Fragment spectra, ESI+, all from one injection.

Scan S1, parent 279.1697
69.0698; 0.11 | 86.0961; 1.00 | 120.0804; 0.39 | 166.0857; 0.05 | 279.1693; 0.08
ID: [M+H]+ of C15H22N2O3; a weak lead is H-Leu-Phe-OH, CC(C)CC(N)C(=O)NC(Cc1ccccc1)C(=O)O or something close to it. Likely class: Carboxylic acids and derivatives. Confidence 0.53. Eluted at 2.2 min.
Fragment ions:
  69.0698 = C5H9+
  86.0961 = C5H12N+
  120.0804 = C8H10N+
  166.0857 = C9H12NO2+
  279.1693 = C15H23N2O3+ precursor
Structure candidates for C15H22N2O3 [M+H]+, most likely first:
  H-Leu-Phe-OH, CC(C)CC(N)C(=O)NC(Cc1ccccc1)C(=O)O (53%)
  H-Ile-Phe, CCC(C)C(N)C(=O)NC(Cc1ccccc1)C(=O)O (6%)
  other (41%)

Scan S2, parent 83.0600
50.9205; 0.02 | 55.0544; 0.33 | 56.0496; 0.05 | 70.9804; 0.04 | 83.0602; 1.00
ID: Likely formula C4H6N2 ([M+H]+, ion C4H7N2+). Eluted at 2.4 min.

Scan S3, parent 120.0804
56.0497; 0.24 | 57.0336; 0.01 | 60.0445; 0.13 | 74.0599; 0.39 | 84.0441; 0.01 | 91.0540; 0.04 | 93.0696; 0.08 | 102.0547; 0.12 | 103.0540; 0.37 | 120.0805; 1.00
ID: Composition C8H10N+; not identified further. Possibly formed in the source. Confidence 1.00. Eluted at 2.5 min.
Fragment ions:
  56.0497 = C3H6N+ (loss of C5H4)
  91.0540 = C7H7+ (loss of CH3N)
  93.0696 = C7H9+ (loss of HCN)
  103.0540 = C8H7+ (loss of NH3)
  120.0805 = C8H10N+ precursor

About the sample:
Organism or sample type: Mus musculus
Mass spectrometer: Q Exactive
Time: 12 days
Stomach position: left
Health: Chagas disease (infected)
Method: C8 reverse phase, positive ESI, Q Exactive Plus, ddMS2
Material: stomach tissue
Title: Mice GIMap Stomach Positive
